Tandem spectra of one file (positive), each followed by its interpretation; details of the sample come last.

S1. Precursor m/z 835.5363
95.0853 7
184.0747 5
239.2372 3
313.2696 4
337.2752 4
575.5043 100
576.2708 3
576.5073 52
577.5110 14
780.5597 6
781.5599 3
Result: A weak lead: PI 34:2, C43H79O13P, [M+H]+. Elutes at 7.3 min.
Peaks: 95.0853 = C7H11+ | 337.2752 = C21H37O3+ | 575.5043 = C37H67O4+

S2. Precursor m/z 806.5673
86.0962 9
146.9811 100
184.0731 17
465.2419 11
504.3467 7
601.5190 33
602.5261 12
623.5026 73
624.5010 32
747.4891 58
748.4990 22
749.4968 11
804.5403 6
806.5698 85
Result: Ion formula probably C44H82NNaO8P+. Class: Glycerophospholipids. Elutes at 7.4 min.
Peaks: 86.0962 = C5H12N+ | 146.9811 = C2H5NaO4P+ | 504.3467 = C26H51NO6P+ | 748.4990 = C41H74NaO8P+• | 749.4968 = C40H73NNaO8P+• | 806.5698 = C44H82NNaO8P+ precursor

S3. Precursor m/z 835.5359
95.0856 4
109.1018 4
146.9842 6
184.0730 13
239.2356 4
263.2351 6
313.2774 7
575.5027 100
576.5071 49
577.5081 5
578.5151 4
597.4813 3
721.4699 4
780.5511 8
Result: Likely the lipid PI 34:2 (C43H79O13P, [M+H]+). Another ion of the same compound would help confirm this. Elutes at 7.8 min.
Peaks: 95.0856 = C7H11+ | 109.1018 = C8H13+ | 146.9842 = C4H4O4P+ | 575.5027 = C37H67O4+

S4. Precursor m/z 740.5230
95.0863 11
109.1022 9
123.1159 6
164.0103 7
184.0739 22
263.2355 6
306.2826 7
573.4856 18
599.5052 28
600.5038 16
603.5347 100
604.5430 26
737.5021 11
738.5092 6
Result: Ion formula probably C41H75NO8P+. Class: Glycerophospholipids. Elutes at 7.8 min.
Peaks: 95.0863 = C7H11+ | 123.1159 = C9H15+ | 164.0103 = C4H7NO4P+ | 573.4856 = C37H65O4+ | 599.5052 = C39H67O4+ | 603.5347 = C39H71O4+

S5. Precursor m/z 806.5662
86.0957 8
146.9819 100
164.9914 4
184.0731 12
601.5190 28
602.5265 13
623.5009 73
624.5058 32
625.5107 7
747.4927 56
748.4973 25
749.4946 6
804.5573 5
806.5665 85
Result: Ion formula probably C44H82NNaO8P+. Class: Glycerophospholipids. Elutes at 8.0 min.
Peaks: 86.0957 = C5H12N+ | 146.9819 = C2H5NaO4P+ | 164.9914 = C2H7NaO5P+ | 747.4927 = C41H73NaO8P+ loss of C3H9N | 806.5665 = C44H82NNaO8P+ precursor

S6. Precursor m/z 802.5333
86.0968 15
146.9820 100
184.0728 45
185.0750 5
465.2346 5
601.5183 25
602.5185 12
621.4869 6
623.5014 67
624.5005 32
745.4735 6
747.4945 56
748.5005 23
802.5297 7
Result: Likely formula C44H78NO8P ([M+Na]+, ion C44H78NNaO8P+). Class: Glycerophospholipids. A better scan would help confirm this. Elutes at 8.1 min.
Peaks: 86.0968 = C5H12N+ | 146.9820 = C2H5NaO4P+ | 624.5005 = C40H66NO4+ | 802.5297 = C44H78NNaO8P+ precursor

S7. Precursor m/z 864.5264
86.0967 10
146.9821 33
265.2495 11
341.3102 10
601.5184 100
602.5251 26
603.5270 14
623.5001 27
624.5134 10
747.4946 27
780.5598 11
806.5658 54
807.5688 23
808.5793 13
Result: No confident match or formula. Elutes at 8.3 min.

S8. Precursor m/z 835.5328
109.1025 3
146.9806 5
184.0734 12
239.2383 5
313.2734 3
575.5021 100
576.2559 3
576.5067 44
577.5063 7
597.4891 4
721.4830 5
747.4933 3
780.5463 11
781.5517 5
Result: A weak lead: PI 34:2, C43H79O13P, [M+H]+. Elutes at 8.3 min.
Peaks: 575.5021 = C37H67O4+ | 721.4830 = C41H70O8P+

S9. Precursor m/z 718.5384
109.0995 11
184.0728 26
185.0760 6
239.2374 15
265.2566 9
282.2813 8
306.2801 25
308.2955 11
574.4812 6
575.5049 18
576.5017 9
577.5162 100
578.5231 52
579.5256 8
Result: Ion formula C39H77NO8P+; adduct and structure open. Elutes at 8.5 min.

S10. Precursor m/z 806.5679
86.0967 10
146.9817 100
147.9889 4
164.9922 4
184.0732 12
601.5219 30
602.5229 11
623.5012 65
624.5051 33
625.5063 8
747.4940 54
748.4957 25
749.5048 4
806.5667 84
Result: Ion formula probably C44H82NNaO8P+. Class: Glycerophospholipids. Elutes at 8.5 min.
Peaks: 86.0967 = C5H12N+ | 146.9817 = C2H5NaO4P+ | 164.9922 = C2H7NaO5P+ | 747.4940 = C41H73NaO8P+ loss of C3H9N | 806.5667 = C44H82NNaO8P+ precursor

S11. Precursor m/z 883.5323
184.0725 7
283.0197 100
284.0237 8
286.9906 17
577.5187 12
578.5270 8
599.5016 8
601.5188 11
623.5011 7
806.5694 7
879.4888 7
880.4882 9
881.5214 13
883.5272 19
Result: Likely formula C45H81O13P ([M+Na]+, ion C45H81NaO13P+). Class: Glycerophospholipids. Elutes at 8.9 min.
Peaks: 283.0197 = C6H13NaO9P+

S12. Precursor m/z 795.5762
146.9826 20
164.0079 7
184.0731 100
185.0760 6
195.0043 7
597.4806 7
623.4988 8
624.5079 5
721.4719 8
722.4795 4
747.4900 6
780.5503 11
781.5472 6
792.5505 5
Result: Ion formula probably C45H81NO8P+. The selected precursor is its M+1 isotope peak. Elutes at 8.9 min.

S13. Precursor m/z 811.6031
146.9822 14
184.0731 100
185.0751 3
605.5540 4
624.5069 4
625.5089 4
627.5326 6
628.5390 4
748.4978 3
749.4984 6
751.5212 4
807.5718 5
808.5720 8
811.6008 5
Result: Lipid PC 38:4 (C46H84NO8P, [M+H]+); chains and positions are not fixed. The selected precursor is its M+1 isotope peak. Elutes at 8.9 min.

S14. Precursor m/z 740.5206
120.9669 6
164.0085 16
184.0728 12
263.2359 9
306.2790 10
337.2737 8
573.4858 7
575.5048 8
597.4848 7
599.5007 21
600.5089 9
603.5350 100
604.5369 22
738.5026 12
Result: Ion formula probably C41H75NO8P+. Class: Glycerophospholipids. Elutes at 9.0 min.
Peaks: 306.2790 = C20H36NO+ | 337.2737 = C21H37O3+ | 573.4858 = C37H65O4+ | 575.5048 = C37H67O4+ | 597.4848 = C32H70O7P+ | 603.5350 = C39H71O4+

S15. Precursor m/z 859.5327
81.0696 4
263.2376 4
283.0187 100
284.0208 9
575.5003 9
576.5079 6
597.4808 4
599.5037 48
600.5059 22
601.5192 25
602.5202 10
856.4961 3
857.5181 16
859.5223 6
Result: Ion formula C45H80O13P+; adduct and structure open. A better scan would help confirm this. Elutes at 9.2 min.

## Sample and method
Instrument: maXis
This injection: blank injection
Material: food
Extract: ethanol
Method: C18 RP-UPLC, Bruker maXis Impact QTOF
Dataset: ONR - Human Diet - QTOF
MassIVE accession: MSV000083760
